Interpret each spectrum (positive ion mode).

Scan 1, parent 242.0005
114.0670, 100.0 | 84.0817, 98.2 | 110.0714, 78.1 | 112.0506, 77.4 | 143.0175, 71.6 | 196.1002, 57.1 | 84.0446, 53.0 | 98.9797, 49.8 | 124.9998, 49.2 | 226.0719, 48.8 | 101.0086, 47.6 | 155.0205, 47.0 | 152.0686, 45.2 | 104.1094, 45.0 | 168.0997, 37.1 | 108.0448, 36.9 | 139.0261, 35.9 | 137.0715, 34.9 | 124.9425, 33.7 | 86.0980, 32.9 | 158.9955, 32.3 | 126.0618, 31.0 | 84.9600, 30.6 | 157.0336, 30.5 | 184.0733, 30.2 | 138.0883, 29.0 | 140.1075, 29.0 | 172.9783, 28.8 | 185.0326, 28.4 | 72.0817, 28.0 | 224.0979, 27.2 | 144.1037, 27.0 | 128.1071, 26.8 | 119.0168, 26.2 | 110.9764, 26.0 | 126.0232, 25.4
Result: Likely inorganic or metal-containing ion. A better scan would help confirm this. It comes off at 0.2 min.

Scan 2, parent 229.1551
142.0867, 100.0 <C7H12NO2+ (C4H9NO lost)> | 229.1547, 95.5 <C11H21N2O3+ precursor> | 70.0659, 14.3 <C4H8N+> | 114.0559, 8.5 <C5H8NO2+> | 143.0898, 7.8 | 96.0814, 6.0 <C6H10N+> | 124.0761, 4.9 <C7H10NO+> | 126.0920, 4.3 <C7H12NO+> | 114.0935, 4.2 | 98.0606, 4.0 <C5H8NO+> | 170.0811, 3.9 | 172.0976, 3.8 | 175.0405, 3.7
Result: Tentatively Tmap, CC(C(=O)N1CCCC1C(=O)[O-])[N+](C)(C)C (C11H21N2O3, [M]+). It comes off at 0.4 min.
Candidates, with the chance of each: Tmap, CC(C(=O)N1CCCC1C(=O)[O-])[N+](C)(C)C as [M]+ 67%; C[N+](C)(C)CCC(=O)N1CCCC1C(=O)O as [M]+ (in silico) 3%; none of these 30%

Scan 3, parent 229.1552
142.0867, 100.0 <C7H12NO2+ (C4H9NO lost)> | 229.1554, 92.3 <C11H21N2O3+ precursor> | 70.0658, 13.9 <C4H8N+> | 114.0552, 9.4 <C5H8NO2+> | 143.0904, 6.7 | 126.0927, 4.7 <C7H12NO+> | 114.0924, 4.5 <C6H12NO+> | 124.0765, 4.5 <C7H10NO+> | 175.0381, 3.8 | 96.0821, 3.7 | 116.0721, 3.5 | 170.0812, 3.2
Result: Tentatively Tmap, CC(C(=O)N1CCCC1C(=O)[O-])[N+](C)(C)C (C11H21N2O3, [M]+). It comes off at 0.4 min.
Candidates, with the chance of each: Tmap, CC(C(=O)N1CCCC1C(=O)[O-])[N+](C)(C)C as [M]+ 68%; C[N+](C)(C)CCC(=O)N1CCCC1C(=O)O as [M]+ (in silico) 3%; none of these 29%

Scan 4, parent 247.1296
120.0814, 100.0 <C8H10N+> | 186.0779, 56.6 | 84.0450, 30.3 <C4H6NO+> | 166.0851, 18.2 | 245.1168, 17.4 | 183.0768, 15.7 <C8H11N2O3+ (C2H8O2 lost)> | 110.0702, 15.3 | 103.0549, 13.6 <C8H7+> | 84.0812, 12.0 <C5H10N+> | 72.0810, 11.8 <C4H10N+> | 184.0985, 11.1 <C9H14NO3+ (CH5NO2 lost)> | 175.1200, 10.9 | 130.0860, 9.4 <C6H12NO2+> | 141.1014, 8.9 | 86.0968, 8.5 <C5H12N+> | 111.0542, 8.0 | 131.0522, 7.9 | 189.0551, 7.5 | 112.0202, 7.4 | 156.0744, 7.3 | 230.0982, 6.8 | 118.0886, 6.7 | 229.0808, 6.5 | 91.0534, 6.4 | 156.0495, 6.2 | 187.0363, 6.2 | 129.1011, 6.0 | 143.0509, 5.6 | 187.0807, 5.6 | 70.0632, 5.5 | 114.0353, 5.2 | 185.1008, 5.2 | 124.0415, 5.2 | 144.0821, 5.2 | 104.0582, 5.1 | 83.0595, 5.0
Result: C10H19N2O5+; most likely C10H18N2O5 as [M+H]+. No structure assigned. Likely class: Carboxylic acids and derivatives. A better scan would help confirm this. It comes off at 0.5 min.
Candidates for C10H18N2O5 [M+H]+, with the chance of each: gamma-glutamylvaline, CC(C)C(NC(=O)CCC(N)C(=O)O)C(=O)O 33%; 2-amino-5-[[(1S)-1-carboxybutyl]amino]-5-oxopentanoic acid, CCCC(NC(=O)CCC(N)C(=O)O)C(=O)O 11%; H-glu-val-oh, CC(C)C(NC(=O)C(N)CCC(=O)O)C(=O)O 4%; none of these 52%

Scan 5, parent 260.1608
86.0972, 100.0 <C5H12N+> | 229.0503, 80.4 | 84.0452, 72.1 <C4H6NO+> | 132.1027, 31.2 <C6H14NO2+> | 242.1487, 28.5 | 197.1302, 23.4 <C10H17N2O2+ (CH5NO2 lost)> | 227.0715, 20.5 | 83.0609, 20.2 <C4H7N2+> | 143.1201, 19.9 | 205.0500, 18.2 | 244.0732, 12.4 | 217.0488, 11.6 | 120.0830, 9.1 | 84.0819, 8.6 <C5H10N+> | 230.0555, 8.4 | 198.1129, 8.4 <C10H16NO3+ (CH6N2O lost)> | 196.1452, 7.4 <C10H18N3O+ (CH2O2 + H2O lost)> | 217.0885, 7.2 | 203.0366, 6.9 | 231.0643, 6.7 | 161.0628, 6.7 | 243.0715, 6.5 | 129.0653, 6.5 | 243.1403, 6.4 | 102.0537, 6.3 | 152.1068, 6.3 <C9H14NO+> | 116.0696, 6.1 | 175.1201, 5.6 | 87.1001, 5.3 | 203.0717, 5.3 | 101.0747, 5.1 | 136.0772, 5.0 | 110.0615, 4.8 | 132.0835, 4.8 | 155.0825, 4.8 <C7H11N2O2+> | 213.0553, 4.7
Result: C11H22N3O4+; most likely C11H21N3O4 as [M+H]+. No structure assigned. Likely class: Carboxylic acids and derivatives. A better scan would help confirm this. It comes off at 0.6 min.

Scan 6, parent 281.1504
136.0770, 100.0 <C8H10NO+> | 281.1496, 83.5 <C14H21N2O4+ precursor> | 235.1461, 55.8 <C13H19N2O2+ (CH2O2 lost)> | 134.0607, 48.3 <C8H8NO+> | 119.0511, 25.1 | 91.0556, 21.0 <C7H7+> | 137.0779, 15.0 | 107.0494, 14.8 <C7H7O+> | 116.0717, 13.2 <C5H10NO2+> | 176.0700, 12.8 | 72.0820, 12.1 <C4H10N+> | 148.0778, 11.2 | 133.0670, 10.9 | 120.0799, 9.9 | 84.0826, 9.2 | 135.0643, 8.5 | 110.0711, 8.0 | 165.0578, 7.5 | 123.0439, 7.2 <C7H7O2+> | 236.1477, 7.2 | 129.1030, 7.1 <C6H13N2O+> | 149.0235, 5.6 <C8H5O3+> | 120.0531, 5.3 | 166.0531, 5.3 | 86.0976, 5.0 <C5H12N+> | 147.0454, 4.7 <C9H7O2+> | 70.0630, 4.5 | 97.0310, 4.5 | 132.0665, 4.3 <C5H10NO3+> | 220.1060, 3.8 | 103.0558, 3.6 | 158.0606, 3.6 | 105.0707, 3.5 | 158.0918, 3.5 | 192.0706, 3.3 | 145.0772, 3.3
Result: C14H21N2O4+; most likely C14H20N2O4 as [M+H]+. No structure assigned. A better scan would help confirm this. It comes off at 0.6 min.

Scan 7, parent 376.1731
201.1239, 100.0 <C9H17N2O3+> | 86.0972, 78.1 <C5H12N+> | 155.1184, 24.2 <C8H15N2O+> | 148.0622, 17.7 | 130.0489, 16.9 | 130.0901, 15.6 | 216.1227, 14.5 | 183.1119, 13.9 | 173.1284, 13.2 <C8H17N2O2+> | 84.0445, 12.8 <C4H6NO+> | 120.0817, 12.7 <C8H10N+> | 136.0766, 12.3 <C8H10NO+> | 184.0950, 12.0 | 129.1009, 11.7 | 110.0712, 11.3 <C5H8N3+> | 70.0655, 10.3 <C4H8N+> | 138.0933, 10.1 | 138.0366, 9.3 | 84.0798, 8.8 | 184.0439, 8.2 | 209.0551, 8.2 | 116.0725, 8.0 | 142.0913, 7.7 | 214.0840, 7.7 <C8H12N3O4+> | 144.1043, 7.4 | 114.0581, 7.1 | 101.0711, 7.0 <C4H9N2O+> | 341.1720, 7.0 | 261.1423, 6.9 | 141.1026, 6.9 <C7H13N2O+> | 132.1034, 6.8 <C6H14NO2+> | 165.0667, 6.8 <C8H9N2O2+> | 181.0617, 6.8 <C8H9N2O3+> | 128.0680, 6.7 | 166.0611, 6.5 <C7H8N3O2+> | 202.1285, 6.5
Result: Tentative composition C15H26N3O8+. It comes off at 0.7 min.
Candidates for C15H25N3O8 [M+H]+, with the chance of each: Leu-Asp-Glu, CC(C)CC(N)C(=O)NC(CC(=O)O)C(=O)NC(CCC(=O)O)C(=O)O 23%; Asp-Ile-Glu, CCC(C)C(NC(=O)C(N)CC(=O)O)C(=O)NC(CCC(=O)O)C(=O)O 8%; Asp-Leu-Glu, CC(C)CC(NC(=O)C(N)CC(=O)O)C(=O)NC(CCC(=O)O)C(=O)O 4%; none of these 65%

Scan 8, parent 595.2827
246.1454, 100.0 <C10H20N3O4+> | 204.0871, 60.3 <C8H14NO5+> | 126.0560, 55.9 <C6H8NO2+> | 229.1183, 51.2 <C10H17N2O4+> | 212.0914, 32.5 | 449.2253, 24.1 | 200.1402, 16.0 <C9H18N3O2+> | 187.1075, 15.9 <C8H15N2O3+> | 247.1497, 13.3 | 168.0663, 11.5 <C8H10NO3+> | 186.0757, 11.5 <C6H10N4O3+•> | 138.0556, 10.7 <C7H8NO2+> | 228.1337, 9.0 | 132.1026, 7.8 <C6H14NO2+> | 166.0868, 7.6 <C9H12NO2+> | 205.0914, 6.5 | 350.1430, 6.2 <C9H24N3O11+> | 127.0581, 5.9 | 221.1114, 5.7 | 395.1935, 5.5 <C17H31O10+> | 141.1057, 5.4 | 84.0448, 4.5 <C4H6NO+> | 211.1106, 4.5 | 450.2264, 4.5 | 183.1137, 4.3 <C9H15N2O2+> | 167.0827, 4.2 <C8H11N2O2+> | 213.0910, 4.1 <C14H13O2+> | 368.1579, 4.0 <C14H26NO10+> | 493.1533, 3.4 | 336.1540, 3.1
Result: C24H43N4O13+; most likely C24H42N4O13 as [M+H]+. No structure assigned. It comes off at 0.7 min.

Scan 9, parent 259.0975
229.0500, 100.0 <C13H9O4+ (C2H6 lost)> | 259.0968, 60.7 <C15H15O4+ precursor> | 227.0704, 33.4 <C14H11O3+ (CH4O lost)> | 205.0508, 20.5 <C11H9O4+ (C4H6 lost)> | 189.0549, 18.4 <C11H9O3+ (C4H6O lost)> | 217.0483, 15.8 | 230.0554, 14.0 | 244.0726, 12.8 | 216.0381, 11.5 | 161.0628, 11.3 | 203.0751, 9.8 | 86.0979, 8.4 | 131.0478, 7.9 | 120.0814, 7.9 | 201.0542, 7.5 | 110.0703, 6.4 | 177.0557, 6.0 <C10H9O3+ (C5H6O lost)> | 171.0825, 6.0 | 72.0827, 5.9 | 96.0441, 5.6 | 116.0729, 5.6 | 228.0773, 5.5 | 129.1015, 5.3 | 147.0505, 5.3 | 84.0802, 5.2 | 217.0884, 5.1 | 184.0704, 5.0 | 193.0686, 5.0 | 138.0932, 4.7 | 84.0460, 4.6 | 243.0676, 4.6 | 158.0926, 4.5 | 171.1057, 4.2 | 107.0854, 4.2 <C8H11+> | 93.0717, 4.1 | 203.0326, 4.1
Result: Tentative composition C15H15O4+. A better scan would help confirm this. It comes off at 0.8 min.
Candidates for C15H14O4 [M+H]+, with the chance of each: 5-Methoxyseselin, COc1cc2c(c3oc(=O)ccc13)C=CC(C)(C)O2 8%; Xanthoxyletin, COc1c2c(cc3oc(=O)ccc13)OC(C)(C)C=C2 5%; 4-methoxy-8,8-dimethylpyrano[2,3-f]chromen-2-one, COc1cc(=O)oc2c3c(ccc12)OC(C)(C)C=C3 4%; Alloxanthoxyletin, COc1cc2oc(=O)ccc2c2c1C=CC(C)(C)O2 4%; none of these 79%

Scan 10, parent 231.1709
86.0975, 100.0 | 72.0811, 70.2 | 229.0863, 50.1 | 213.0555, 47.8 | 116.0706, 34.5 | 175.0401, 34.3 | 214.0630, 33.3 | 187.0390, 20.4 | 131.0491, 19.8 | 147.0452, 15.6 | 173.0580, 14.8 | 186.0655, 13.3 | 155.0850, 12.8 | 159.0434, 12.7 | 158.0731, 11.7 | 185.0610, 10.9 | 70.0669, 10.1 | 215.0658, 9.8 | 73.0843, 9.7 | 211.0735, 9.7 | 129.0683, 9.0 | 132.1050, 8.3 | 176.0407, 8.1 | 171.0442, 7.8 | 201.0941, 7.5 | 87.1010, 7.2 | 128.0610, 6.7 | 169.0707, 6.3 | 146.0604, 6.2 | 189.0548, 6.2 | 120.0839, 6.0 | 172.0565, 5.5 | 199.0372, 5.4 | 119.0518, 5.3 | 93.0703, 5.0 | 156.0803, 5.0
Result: C11H23N2O3+; most likely C11H22N2O3 as [M+H]+. No structure assigned. Much of the strong signal is not assigned to this ion. It comes off at 0.9 min.

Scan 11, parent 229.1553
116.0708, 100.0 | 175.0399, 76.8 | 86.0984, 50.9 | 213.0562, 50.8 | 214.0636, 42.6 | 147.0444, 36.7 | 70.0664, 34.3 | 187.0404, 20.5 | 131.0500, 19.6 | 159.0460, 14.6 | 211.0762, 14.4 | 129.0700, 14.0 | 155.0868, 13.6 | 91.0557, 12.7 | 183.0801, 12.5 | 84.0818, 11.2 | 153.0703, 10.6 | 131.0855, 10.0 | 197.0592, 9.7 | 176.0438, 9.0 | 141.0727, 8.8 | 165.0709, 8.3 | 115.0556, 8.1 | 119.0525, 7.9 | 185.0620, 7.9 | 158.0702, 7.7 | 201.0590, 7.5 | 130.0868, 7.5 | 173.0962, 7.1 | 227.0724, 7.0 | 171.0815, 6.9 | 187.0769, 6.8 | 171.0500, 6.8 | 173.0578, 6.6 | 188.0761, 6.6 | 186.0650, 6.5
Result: Tentative composition C11H21N2O3+. May be an in-source fragment. Much of the strong signal is not assigned to this ion. It comes off at 1.0 min.

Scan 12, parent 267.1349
137.0604, 100.0 <C8H9O2+> | 120.0812, 79.0 <C8H10N+> | 74.0613, 16.1 <C3H8NO+> | 166.0876, 14.7 <C9H12NO2+> | 250.1425, 13.1 | 179.0690, 9.9 | 138.0614, 8.8 | 122.0388, 6.0 | 72.0791, 5.7 | 121.0838, 5.7 | 175.0084, 4.4 | 91.0550, 3.9 | 199.0351, 3.8 | 103.0528, 3.6 | 107.0512, 3.6 | 109.1040, 3.6 | 205.1342, 3.3 | 244.1396, 3.1
Result: Tentative composition C13H19N2O4+. Likely class: Carboxylic acids and derivatives. A better scan would help confirm this. It comes off at 1.0 min.

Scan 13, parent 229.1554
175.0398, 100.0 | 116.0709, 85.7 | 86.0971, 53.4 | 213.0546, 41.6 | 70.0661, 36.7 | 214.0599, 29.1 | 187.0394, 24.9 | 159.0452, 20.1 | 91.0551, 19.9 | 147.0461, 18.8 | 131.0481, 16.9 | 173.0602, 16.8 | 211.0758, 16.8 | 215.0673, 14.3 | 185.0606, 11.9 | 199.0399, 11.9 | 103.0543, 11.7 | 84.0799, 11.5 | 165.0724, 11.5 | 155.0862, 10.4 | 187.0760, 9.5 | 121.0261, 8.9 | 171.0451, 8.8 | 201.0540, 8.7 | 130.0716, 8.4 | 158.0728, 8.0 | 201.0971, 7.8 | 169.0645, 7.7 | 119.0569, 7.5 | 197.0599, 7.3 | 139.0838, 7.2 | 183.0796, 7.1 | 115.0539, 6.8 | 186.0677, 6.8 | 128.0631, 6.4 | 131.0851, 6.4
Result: Tentative composition C11H21N2O3+. May be an in-source fragment. Much of the strong signal is not assigned to this ion. It comes off at 1.0 min.

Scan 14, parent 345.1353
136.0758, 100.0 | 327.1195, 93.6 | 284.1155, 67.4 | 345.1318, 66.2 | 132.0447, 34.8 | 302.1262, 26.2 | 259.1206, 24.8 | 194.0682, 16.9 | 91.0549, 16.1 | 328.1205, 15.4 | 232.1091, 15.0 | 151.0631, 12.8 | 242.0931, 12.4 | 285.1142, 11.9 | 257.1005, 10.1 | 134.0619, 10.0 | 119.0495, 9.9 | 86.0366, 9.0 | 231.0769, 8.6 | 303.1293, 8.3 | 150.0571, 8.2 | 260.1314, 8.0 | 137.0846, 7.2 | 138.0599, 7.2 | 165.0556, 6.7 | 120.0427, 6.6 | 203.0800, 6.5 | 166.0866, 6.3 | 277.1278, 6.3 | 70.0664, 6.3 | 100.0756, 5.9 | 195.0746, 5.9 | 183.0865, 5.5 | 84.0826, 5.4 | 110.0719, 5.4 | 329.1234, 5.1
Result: Precursor loses C2H4O2 to 285.1142. Fragments with one fitting formula: 91.0549 C7H7+. It comes off at 1.0 min.

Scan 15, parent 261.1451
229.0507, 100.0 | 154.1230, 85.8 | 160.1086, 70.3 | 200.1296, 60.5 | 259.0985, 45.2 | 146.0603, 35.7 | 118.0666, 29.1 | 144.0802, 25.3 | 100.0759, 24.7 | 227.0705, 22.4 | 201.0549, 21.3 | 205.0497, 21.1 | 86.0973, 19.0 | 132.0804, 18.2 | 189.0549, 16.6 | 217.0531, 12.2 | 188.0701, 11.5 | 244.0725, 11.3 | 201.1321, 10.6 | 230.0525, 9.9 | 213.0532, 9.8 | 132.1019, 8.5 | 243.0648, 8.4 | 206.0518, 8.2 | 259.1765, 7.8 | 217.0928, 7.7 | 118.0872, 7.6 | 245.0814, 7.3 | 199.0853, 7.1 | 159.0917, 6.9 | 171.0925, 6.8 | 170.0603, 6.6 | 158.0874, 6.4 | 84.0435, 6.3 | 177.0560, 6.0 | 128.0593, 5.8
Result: The ion is C11H21N2O5+. A better scan would help confirm this. It comes off at 1.0 min.

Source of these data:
Sample origin: Mus musculus
Instrument: maXis
Study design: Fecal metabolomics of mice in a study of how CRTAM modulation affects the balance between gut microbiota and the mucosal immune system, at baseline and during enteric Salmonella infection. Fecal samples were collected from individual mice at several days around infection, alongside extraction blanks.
Run details: material: feces; time: day 15; extract: 50% methanol; method: C18 reverse phase, positive ESI, Bruker maXis Impact; treatment: Salmonella infection; sex: female; health: unhealthy (Salmonella infected)
Study: SEED - Mouse Fecal Samples
Tags: mouse, fecal, CMI, SEED
